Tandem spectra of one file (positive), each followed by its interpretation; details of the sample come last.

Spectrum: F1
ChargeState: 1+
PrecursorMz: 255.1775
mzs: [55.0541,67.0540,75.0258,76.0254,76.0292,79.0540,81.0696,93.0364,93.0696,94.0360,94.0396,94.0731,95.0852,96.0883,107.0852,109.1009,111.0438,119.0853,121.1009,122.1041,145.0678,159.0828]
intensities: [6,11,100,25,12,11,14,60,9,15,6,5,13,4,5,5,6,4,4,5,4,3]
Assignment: Candidate ion formulas, none certain: C15H27OS+ 0.53. If C15H27OS+: fragments: 121.1009 C9H13+, 109.1009 C8H13+, 107.0852 C8H11+, 95.0852 C7H11+, 93.0696 C7H9+, 93.0364 C3H9OS+, 81.0696 C6H9+, 79.0540 C6H7+, 75.0258 C3H7S+, 67.0540 C5H7+, 55.0541 C4H7+. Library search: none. RT = 12.8 min Energy setting: 35.

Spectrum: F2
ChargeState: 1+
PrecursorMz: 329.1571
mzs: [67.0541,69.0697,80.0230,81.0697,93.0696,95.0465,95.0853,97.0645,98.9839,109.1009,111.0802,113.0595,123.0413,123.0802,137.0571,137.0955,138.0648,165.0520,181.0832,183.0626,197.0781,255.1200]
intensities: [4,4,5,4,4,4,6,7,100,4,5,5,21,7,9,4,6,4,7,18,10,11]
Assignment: Ion formula probably C14H26NaO7+. This spectrum alone may not be enough to confirm it. RT = 12.8 min Energy setting: 35.
Peak assignments: 95.0465 C4H8NaO+; 95.0853 C7H11+; 97.0645 C6H9O+; 109.1009 C8H13+; 111.0802 C7H11O+; 113.0595 C6H9O2+; 123.0413 C5H8NaO2+; 123.0802 C8H11O+; 137.0571 C6H10NaO2+ (C8H16O5 lost); 165.0520 C7H10NaO3+ (C7H16O4 lost); 181.0832 C8H14NaO3+ (C6H12O4 lost); 183.0626 C7H12NaO4+ (C7H14O3 lost); 197.0781 C8H14NaO4+ (C6H12O3 lost); 255.1200 C11H20NaO5+ (C3H6O2 lost)

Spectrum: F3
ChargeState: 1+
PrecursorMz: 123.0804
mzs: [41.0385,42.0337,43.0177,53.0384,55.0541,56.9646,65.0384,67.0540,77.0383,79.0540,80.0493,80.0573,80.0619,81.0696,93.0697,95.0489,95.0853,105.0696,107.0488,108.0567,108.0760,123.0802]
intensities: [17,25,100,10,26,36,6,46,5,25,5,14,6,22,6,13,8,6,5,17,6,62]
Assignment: C8H11O+; most likely C8H10O as [M+H]+. No structure assigned. RT = 12.8 min Energy setting: 45.
Peak assignments: 41.0385 C3H5+ (C5H6O lost); 43.0177 C2H3O+ (C6H8 lost); 53.0384 C4H5+ (C4H6O lost); 55.0541 C4H7+ (C4H4O lost); 65.0384 C5H5+ (C3H6O lost); 67.0540 C5H7+ (C3H4O lost); 77.0383 C6H5+ (C2H6O lost); 79.0540 C6H7+ (C2H4O lost); 81.0696 C6H9+ (C2H2O lost); 93.0697 C7H9+ (CH2O lost); 95.0489 C6H7O+ (C2H4 lost); 95.0853 C7H11+ (CO lost); 105.0696 C8H9+ (H2O lost); 107.0488 C7H7O+ (CH4 lost); 108.0567 C7H8O+•; 123.0802 C8H11O+ precursor

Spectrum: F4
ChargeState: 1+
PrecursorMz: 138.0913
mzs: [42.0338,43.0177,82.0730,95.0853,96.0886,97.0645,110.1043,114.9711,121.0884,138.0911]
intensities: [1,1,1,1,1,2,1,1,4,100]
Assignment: Ion formula probably C8H12NO+. RT = 12.8 min Energy setting: 20.
Peak assignments: 42.0338 C2H4N+ (C6H8O lost); 43.0177 C2H3O+ (C6H9N lost); 95.0853 C7H11+ (HNCO lost); 97.0645 C6H9O+ (C2H3N lost); 121.0884 C8H11N+•; 138.0911 C8H12NO+ precursor

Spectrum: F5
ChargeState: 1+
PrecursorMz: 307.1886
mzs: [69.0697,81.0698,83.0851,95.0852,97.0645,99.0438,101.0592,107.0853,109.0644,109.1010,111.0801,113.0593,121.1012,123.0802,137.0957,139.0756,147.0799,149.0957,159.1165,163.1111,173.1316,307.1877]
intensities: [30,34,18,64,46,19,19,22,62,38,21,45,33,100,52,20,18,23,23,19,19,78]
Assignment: Low-mass fragments fit 173.1316 C13H17+, 163.1111 C11H15O+, 159.1165 C12H15+, 149.0957 C10H13O+, 137.0957 C9H13O+, 123.0802 C8H11O+, 121.1012 C9H13+, 113.0593 C6H9O2+, 111.0801 C7H11O+, 109.1010 C8H13+, 109.0644 C7H9O+, 107.0853 C8H11+, 101.0592 C5H9O2+, 99.0438 C5H7O2+, 97.0645 C6H9O+, 95.0852 C7H11+, 83.0851 C6H11+, 81.0698 C6H9+, 69.0697 C5H9+. Candidate ion formulas, none certain: C16H28NaO4+ 0.13. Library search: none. RT = 12.8 min Energy setting: 35.

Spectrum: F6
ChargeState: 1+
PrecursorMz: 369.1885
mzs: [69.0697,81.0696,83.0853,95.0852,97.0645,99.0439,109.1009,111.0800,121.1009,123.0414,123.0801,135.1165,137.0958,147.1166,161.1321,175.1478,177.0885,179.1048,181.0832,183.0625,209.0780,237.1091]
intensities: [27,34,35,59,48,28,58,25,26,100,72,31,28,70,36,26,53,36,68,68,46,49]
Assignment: C17H30NaO7+; most likely C17H30O7 as [M+Na]+. No structure assigned. The spectrum may be mixed. RT = 12.8 min Energy setting: 35.
Peak assignments: 69.0697 C5H9+; 81.0696 C6H9+; 83.0853 C6H11+; 95.0852 C7H11+; 97.0645 C6H9O+; 99.0439 C5H7O2+; 109.1009 C8H13+; 111.0800 C7H11O+; 121.1009 C9H13+; 123.0414 C5H8NaO2+; 123.0801 C8H11O+; 135.1165 C10H15+; 137.0958 C9H13O+; 147.1166 C11H15+; 161.1321 C12H17+; 175.1478 C13H19+ (C4H11NaO7 lost); 177.0885 C9H14NaO2+ (C8H16O5 lost); 179.1048 C9H16NaO2+ (C8H14O5 lost); 181.0832 C8H14NaO3+ (C9H16O4 lost); 183.0625 C7H12NaO4+ (C10H18O3 lost); 209.0780 C9H14NaO4+ (C8H16O3 lost); 237.1091 C11H18NaO4+ (C6H12O3 lost)

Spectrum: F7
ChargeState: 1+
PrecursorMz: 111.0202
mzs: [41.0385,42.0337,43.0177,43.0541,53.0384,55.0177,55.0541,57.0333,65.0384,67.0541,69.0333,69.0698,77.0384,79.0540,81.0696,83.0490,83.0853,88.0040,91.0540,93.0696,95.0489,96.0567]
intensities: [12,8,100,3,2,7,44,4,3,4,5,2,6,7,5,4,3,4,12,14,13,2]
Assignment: Low-mass fragments fit 55.0177 C3H3O+, 43.0177 C2H3O+. Formula: undetermined. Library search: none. RT = 12.8 min Energy setting: 35.

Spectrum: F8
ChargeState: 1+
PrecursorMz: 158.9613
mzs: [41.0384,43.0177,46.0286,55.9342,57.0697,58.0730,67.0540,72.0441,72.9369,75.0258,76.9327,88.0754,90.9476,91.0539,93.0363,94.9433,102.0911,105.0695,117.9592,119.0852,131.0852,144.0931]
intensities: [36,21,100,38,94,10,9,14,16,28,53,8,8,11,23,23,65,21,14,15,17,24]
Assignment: Likely iron adduct ion: FeC3H5NO3+. This scan alone may not settle the call. RT = 12.8 min Energy setting: 35.

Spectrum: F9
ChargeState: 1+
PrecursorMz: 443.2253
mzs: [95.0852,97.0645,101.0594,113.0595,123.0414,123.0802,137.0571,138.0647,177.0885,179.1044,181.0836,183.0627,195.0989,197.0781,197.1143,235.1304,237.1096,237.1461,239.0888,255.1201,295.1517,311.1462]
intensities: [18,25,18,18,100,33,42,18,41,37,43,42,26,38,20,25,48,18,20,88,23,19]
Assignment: C20H36NaO9+; most likely C20H36O9 as [M+Na]+. No structure assigned. RT = 12.8 min Energy setting: 35.
Peak assignments: 95.0852 C7H11+; 97.0645 C6H9O+; 101.0594 C5H9O2+; 113.0595 C6H9O2+; 123.0414 C5H8NaO2+; 123.0802 C8H11O+; 137.0571 C6H10NaO2+; 177.0885 C9H14NaO2+; 179.1044 C9H16NaO2+; 181.0836 C8H14NaO3+; 183.0627 C7H12NaO4+; 195.0989 C9H16NaO3+; 197.0781 C8H14NaO4+; 197.1143 C9H18NaO3+; 235.1304 C12H20NaO3+; 237.1096 C11H18NaO4+; 237.1461 C12H22NaO3+; 239.0888 C10H16NaO5+; 255.1201 C11H20NaO5+ (C9H16O4 lost); 295.1517 C14H24NaO5+ (C6H12O4 lost); 311.1462 C14H24NaO6+ (C6H12O3 lost)

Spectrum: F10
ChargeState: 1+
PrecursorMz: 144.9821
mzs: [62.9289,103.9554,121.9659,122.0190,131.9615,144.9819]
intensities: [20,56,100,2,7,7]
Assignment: Reads as inorganic or metal-containing ion. RT = 12.8 min Energy setting: 20.

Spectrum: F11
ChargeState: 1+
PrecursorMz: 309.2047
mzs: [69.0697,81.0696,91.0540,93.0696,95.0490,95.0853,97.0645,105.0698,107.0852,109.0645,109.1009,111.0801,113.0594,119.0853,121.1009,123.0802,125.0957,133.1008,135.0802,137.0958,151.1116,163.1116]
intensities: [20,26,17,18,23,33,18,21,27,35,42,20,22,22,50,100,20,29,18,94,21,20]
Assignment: Low-mass fragments fit 163.1116 C11H15O+, 151.1116 C10H15O+, 137.0958 C9H13O+, 135.0802 C9H11O+, 133.1008 C10H13+, 125.0957 C8H13O+, 123.0802 C8H11O+, 121.1009 C9H13+, 119.0853 C9H11+, 113.0594 C6H9O2+, 111.0801 C7H11O+, 109.1009 C8H13+, 109.0645 C7H9O+, 107.0852 C8H11+, 105.0698 C8H9+, 97.0645 C6H9O+, 95.0853 C7H11+, 95.0490 C6H7O+, 93.0696 C7H9+, 91.0540 C7H7+, 81.0696 C6H9+, 69.0697 C5H9+. Formula: undetermined. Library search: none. RT = 12.9 min Energy setting: 35.

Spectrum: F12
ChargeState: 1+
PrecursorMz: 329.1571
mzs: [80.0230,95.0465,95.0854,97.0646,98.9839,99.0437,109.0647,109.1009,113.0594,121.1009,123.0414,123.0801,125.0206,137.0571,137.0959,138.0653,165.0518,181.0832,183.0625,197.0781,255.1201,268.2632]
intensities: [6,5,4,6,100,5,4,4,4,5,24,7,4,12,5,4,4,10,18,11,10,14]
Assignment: Ion formula probably C14H26NaO7+. This spectrum alone may not be enough to confirm it. RT = 12.9 min Energy setting: 35.
Peak assignments: 95.0465 C4H8NaO+; 97.0646 C6H9O+; 99.0437 C5H7O2+; 109.1009 C8H13+; 113.0594 C6H9O2+; 121.1009 C9H13+; 123.0414 C5H8NaO2+; 123.0801 C8H11O+; 125.0206 C4H6NaO3+; 137.0571 C6H10NaO2+ (C8H16O5 lost); 137.0959 C9H13O+ (C5H13NaO6 lost); 165.0518 C7H10NaO3+ (C7H16O4 lost); 181.0832 C8H14NaO3+ (C6H12O4 lost); 183.0625 C7H12NaO4+ (C7H14O3 lost); 197.0781 C8H14NaO4+ (C6H12O3 lost); 255.1201 C11H20NaO5+ (C3H6O2 lost)

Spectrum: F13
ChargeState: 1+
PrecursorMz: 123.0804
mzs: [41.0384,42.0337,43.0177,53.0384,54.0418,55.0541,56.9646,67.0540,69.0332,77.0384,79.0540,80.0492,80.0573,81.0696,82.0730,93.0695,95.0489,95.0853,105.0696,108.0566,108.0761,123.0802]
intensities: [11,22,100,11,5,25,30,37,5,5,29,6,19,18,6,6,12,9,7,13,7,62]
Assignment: C8H11O+; most likely C8H10O as [M+H]+. No structure assigned. RT = 12.9 min Energy setting: 45.
Peak assignments: 41.0384 C3H5+ (C5H6O lost); 43.0177 C2H3O+ (C6H8 lost); 53.0384 C4H5+ (C4H6O lost); 55.0541 C4H7+ (C4H4O lost); 67.0540 C5H7+ (C3H4O lost); 69.0332 C4H5O+ (C4H6 lost); 77.0384 C6H5+ (C2H6O lost); 79.0540 C6H7+ (C2H4O lost); 81.0696 C6H9+ (C2H2O lost); 93.0695 C7H9+ (CH2O lost); 95.0489 C6H7O+ (C2H4 lost); 95.0853 C7H11+ (CO lost); 105.0696 C8H9+ (H2O lost); 108.0566 C7H8O+•; 123.0802 C8H11O+ precursor

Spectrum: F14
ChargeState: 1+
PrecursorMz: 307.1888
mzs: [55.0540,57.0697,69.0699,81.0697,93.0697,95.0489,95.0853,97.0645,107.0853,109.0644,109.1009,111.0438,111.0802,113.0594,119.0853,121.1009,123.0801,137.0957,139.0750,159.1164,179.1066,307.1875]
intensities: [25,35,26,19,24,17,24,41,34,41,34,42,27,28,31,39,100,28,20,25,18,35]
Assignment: Low-mass fragments fit 159.1164 C12H15+, 139.0750 C8H11O2+, 137.0957 C9H13O+, 123.0801 C8H11O+, 121.1009 C9H13+, 119.0853 C9H11+, 113.0594 C6H9O2+, 111.0802 C7H11O+, 111.0438 C6H7O2+, 109.1009 C8H13+, 109.0644 C7H9O+, 107.0853 C8H11+, 97.0645 C6H9O+, 95.0853 C7H11+, 95.0489 C6H7O+, 93.0697 C7H9+, 81.0697 C6H9+, 69.0699 C5H9+, 57.0697 C4H9+, 55.0540 C4H7+. Candidate ion formulas, none certain: C16H28NaO4+ 0.11. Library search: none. RT = 12.9 min Energy setting: 35.

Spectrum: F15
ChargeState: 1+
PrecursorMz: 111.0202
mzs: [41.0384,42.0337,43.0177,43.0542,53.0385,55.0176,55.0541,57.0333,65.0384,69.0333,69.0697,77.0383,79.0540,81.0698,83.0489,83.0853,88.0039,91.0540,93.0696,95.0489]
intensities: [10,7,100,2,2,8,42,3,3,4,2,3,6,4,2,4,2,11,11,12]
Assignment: Low-mass fragments fit 55.0176 C3H3O+, 43.0177 C2H3O+. Formula: undetermined. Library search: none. RT = 12.9 min Energy setting: 35.

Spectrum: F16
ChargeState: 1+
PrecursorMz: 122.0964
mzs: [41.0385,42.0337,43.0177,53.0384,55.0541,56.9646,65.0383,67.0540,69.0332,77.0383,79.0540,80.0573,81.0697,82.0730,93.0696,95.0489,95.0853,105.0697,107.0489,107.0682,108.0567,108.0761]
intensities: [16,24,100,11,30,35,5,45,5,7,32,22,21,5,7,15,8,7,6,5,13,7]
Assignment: Ion formula probably C8H12N+. Some main peaks are unassigned, so the spectrum may be mixed. RT = 12.9 min Energy setting: 45.

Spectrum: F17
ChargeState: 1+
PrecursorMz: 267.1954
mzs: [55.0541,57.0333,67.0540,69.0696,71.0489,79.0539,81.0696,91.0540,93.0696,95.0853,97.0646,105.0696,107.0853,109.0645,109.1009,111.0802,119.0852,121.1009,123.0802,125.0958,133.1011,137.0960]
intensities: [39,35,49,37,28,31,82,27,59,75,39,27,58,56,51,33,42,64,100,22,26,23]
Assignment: Ion formula probably C16H27O3+. This scan alone may not settle the call. RT = 12.9 min Energy setting: 35.
Peak assignments: 55.0541 C4H7+; 57.0333 C3H5O+; 67.0540 C5H7+; 69.0696 C5H9+ (C11H18O3 lost); 71.0489 C4H7O+ (C12H20O2 lost); 79.0539 C6H7+ (C10H20O3 lost); 81.0696 C6H9+ (C10H18O3 lost); 91.0540 C7H7+ (C9H20O3 lost); 93.0696 C7H9+ (C9H18O3 lost); 95.0853 C7H11+ (C9H16O3 lost); 97.0646 C6H9O+ (C10H18O2 lost); 105.0696 C8H9+ (C8H18O3 lost); 107.0853 C8H11+ (C8H16O3 lost); 109.0645 C7H9O+ (C9H18O2 lost); 109.1009 C8H13+ (C8H14O3 lost); 111.0802 C7H11O+ (C9H16O2 lost); 119.0852 C9H11+ (C7H16O3 lost); 121.1009 C9H13+ (C7H14O3 lost); 123.0802 C8H11O+ (C8H16O2 lost); 125.0958 C8H13O+ (C8H14O2 lost); 133.1011 C10H13+ (C6H14O3 lost); 137.0960 C9H13O+ (C7H14O2 lost)

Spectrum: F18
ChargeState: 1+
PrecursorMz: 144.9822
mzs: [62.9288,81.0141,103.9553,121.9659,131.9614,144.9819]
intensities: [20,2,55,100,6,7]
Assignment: Reads as inorganic or metal-containing ion. RT = 12.9 min Energy setting: 20.

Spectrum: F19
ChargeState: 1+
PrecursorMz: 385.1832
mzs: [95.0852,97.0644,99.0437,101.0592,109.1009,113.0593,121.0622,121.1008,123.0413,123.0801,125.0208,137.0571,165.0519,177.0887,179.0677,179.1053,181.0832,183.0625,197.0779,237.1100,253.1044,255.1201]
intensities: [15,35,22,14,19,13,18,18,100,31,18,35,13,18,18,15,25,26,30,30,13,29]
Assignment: Ion formula probably C17H30NaO8+. RT = 12.9 min Energy setting: 35.
Peak assignments: 95.0852 C7H11+; 97.0644 C6H9O+; 99.0437 C5H7O2+; 101.0592 C5H9O2+; 109.1009 C8H13+; 113.0593 C6H9O2+; 121.0622 C6H10NaO+; 121.1008 C9H13+; 123.0413 C5H8NaO2+; 123.0801 C8H11O+; 125.0208 C4H6NaO3+; 137.0571 C6H10NaO2+; 165.0519 C7H10NaO3+; 177.0887 C9H14NaO2+; 179.0677 C8H12NaO3+; 181.0832 C8H14NaO3+; 183.0625 C7H12NaO4+; 197.0779 C8H14NaO4+ (C9H16O4 lost); 237.1100 C11H18NaO4+ (C6H12O4 lost); 253.1044 C11H18NaO5+ (C6H12O3 lost); 255.1201 C11H20NaO5+ (C6H10O3 lost)

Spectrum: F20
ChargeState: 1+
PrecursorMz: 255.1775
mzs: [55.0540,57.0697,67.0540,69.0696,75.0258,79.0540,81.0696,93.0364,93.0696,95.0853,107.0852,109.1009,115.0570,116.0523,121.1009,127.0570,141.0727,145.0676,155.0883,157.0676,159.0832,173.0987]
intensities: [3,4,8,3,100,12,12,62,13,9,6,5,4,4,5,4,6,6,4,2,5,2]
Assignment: Candidate ion formulas, none certain: C15H27OS+ 0.88. If C15H27OS+: peaks explained: 159.0832 C8H15OS+, 145.0676 C7H13OS+, 141.0727 C8H13S+, 121.1009 C9H13+, 115.0570 C6H11S+, 109.1009 C8H13+, 107.0852 C8H11+, 95.0853 C7H11+, 93.0696 C7H9+, 93.0364 C3H9OS+, 81.0696 C6H9+, 79.0540 C6H7+, 75.0258 C3H7S+, 67.0540 C5H7+, 57.0697 C4H9+. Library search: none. RT = 12.9 min Energy setting: 35.

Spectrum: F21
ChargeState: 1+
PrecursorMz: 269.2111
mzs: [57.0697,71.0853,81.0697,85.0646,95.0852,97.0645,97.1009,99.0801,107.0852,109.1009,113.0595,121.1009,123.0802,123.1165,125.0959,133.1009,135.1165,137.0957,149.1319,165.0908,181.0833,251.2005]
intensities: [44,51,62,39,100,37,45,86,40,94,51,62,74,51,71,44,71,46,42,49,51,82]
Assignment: C16H29O3+; most likely C16H28O3 as [M+H]+. No structure assigned. The spectrum may be mixed. RT = 12.9 min Energy setting: 20.
Peak assignments: 57.0697 C4H9+; 71.0853 C5H11+ (C11H18O3 lost); 81.0697 C6H9+ (C10H20O3 lost); 85.0646 C5H9O+ (C11H20O2 lost); 95.0852 C7H11+ (C9H18O3 lost); 97.0645 C6H9O+ (C10H20O2 lost); 97.1009 C7H13+ (C9H16O3 lost); 99.0801 C6H11O+ (C10H18O2 lost); 107.0852 C8H11+ (C8H18O3 lost); 109.1009 C8H13+ (C8H16O3 lost); 113.0595 C6H9O2+ (C10H20O lost); 121.1009 C9H13+ (C7H16O3 lost); 123.0802 C8H11O+ (C8H18O2 lost); 123.1165 C9H15+ (C7H14O3 lost); 125.0959 C8H13O+ (C8H16O2 lost); 133.1009 C10H13+ (C6H16O3 lost); 135.1165 C10H15+ (C6H14O3 lost); 137.0957 C9H13O+ (C7H16O2 lost); 149.1319 C11H17+ (C5H12O3 lost); 251.2005 C16H27O2+ (H2O lost)
Ranked candidates for C16H28O3 [M+H]+: COC(C)(C)CCCC(C)CC=CC(C)=CC(=O)O: 18%; not listed: 82%

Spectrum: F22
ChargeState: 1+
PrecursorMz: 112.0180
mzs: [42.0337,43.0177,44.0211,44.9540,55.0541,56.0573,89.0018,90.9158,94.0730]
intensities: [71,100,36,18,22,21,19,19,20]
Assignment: Formula: undetermined. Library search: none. RT = 12.9 min Energy setting: 35.

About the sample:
Source: Homo sapiens
Instrument: Thermo Orbitrap Fusion Lumos Tribrid
Study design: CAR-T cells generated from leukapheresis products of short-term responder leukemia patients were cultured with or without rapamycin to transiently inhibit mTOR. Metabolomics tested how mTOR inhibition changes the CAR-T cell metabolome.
Treatment: rapamycin (mTOR inhibitor)
Method: reversed-phase positive mode
Health: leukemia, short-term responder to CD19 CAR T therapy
Material: CAR-T cells
Title: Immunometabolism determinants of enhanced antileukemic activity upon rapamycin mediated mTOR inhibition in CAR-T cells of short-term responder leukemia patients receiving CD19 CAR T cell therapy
